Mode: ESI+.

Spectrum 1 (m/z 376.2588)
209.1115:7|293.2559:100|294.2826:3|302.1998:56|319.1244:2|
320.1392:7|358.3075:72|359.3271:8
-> Ion formula C21H34N3O3+; adduct and structure open. This scan alone may not settle the call. RT = 6.7 min

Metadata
Species: Homo sapiens
Instrument: LTQ Orbitrap Velos
Sample: method: lipidomics, positive mode; treatment: MERS-CoV expressing RFP infection; material: Calu-3 2B4 cells; time: 12 hours
Project: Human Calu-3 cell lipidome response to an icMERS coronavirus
